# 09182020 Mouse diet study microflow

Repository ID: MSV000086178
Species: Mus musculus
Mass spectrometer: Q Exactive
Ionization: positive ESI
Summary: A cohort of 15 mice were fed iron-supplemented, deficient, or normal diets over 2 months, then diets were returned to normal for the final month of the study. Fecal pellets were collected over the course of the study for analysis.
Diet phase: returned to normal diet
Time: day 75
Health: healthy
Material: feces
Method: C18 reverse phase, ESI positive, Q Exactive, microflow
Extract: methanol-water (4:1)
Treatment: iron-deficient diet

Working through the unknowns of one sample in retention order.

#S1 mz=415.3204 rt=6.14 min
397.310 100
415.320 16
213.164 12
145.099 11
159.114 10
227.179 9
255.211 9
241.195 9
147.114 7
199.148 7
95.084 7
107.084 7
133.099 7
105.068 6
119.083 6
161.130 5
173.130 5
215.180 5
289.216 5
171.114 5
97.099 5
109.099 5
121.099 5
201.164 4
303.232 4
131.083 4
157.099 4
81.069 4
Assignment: The ion is C27H43O3+. This scan alone may not settle the call.
Peak assignments: 415.320 C27H43O3+ precursor | 397.310 C27H41O2+ (loss of H2O) | 303.232 C20H31O2+ (loss of C7H12O) | 289.216 C19H29O2+ (loss of C8H14O) | 255.211 C19H27+ (loss of C8H16O3) | 241.195 C18H25+ (loss of C9H18O3) | 227.179 C17H23+ (loss of C10H20O3) | 215.180 C16H23+ | 213.164 C16H21+ | 201.164 C15H21+ | 199.148 C15H19+

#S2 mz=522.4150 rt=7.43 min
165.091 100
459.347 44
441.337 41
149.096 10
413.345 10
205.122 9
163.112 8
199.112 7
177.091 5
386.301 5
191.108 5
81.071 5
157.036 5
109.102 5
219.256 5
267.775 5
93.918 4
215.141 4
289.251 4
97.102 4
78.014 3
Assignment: C31H56NO5+; most likely C31H52O5 as [M+NH4]+. No structure assigned. Likely class: Prenol lipids.
Peak assignments: 459.347 C29H47O4+ (loss of C2H9NO) | 441.337 C29H45O3+ (loss of C2H11NO2) | 205.122 C13H17O2+ | 199.112 C14H15O+ | 191.108 C12H15O2+ | 177.091 C11H13O2+ | 165.091 C10H13O2+ | 163.112 C11H15O+ | 149.096 C10H13O+ | 109.102 C8H13+ | 97.102 C7H13+ | 81.071 C6H9+

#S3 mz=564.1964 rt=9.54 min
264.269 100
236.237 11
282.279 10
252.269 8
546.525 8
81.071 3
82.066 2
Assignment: Candidate ion formulas, none certain: C20H40NO13P2+, score 0.27.
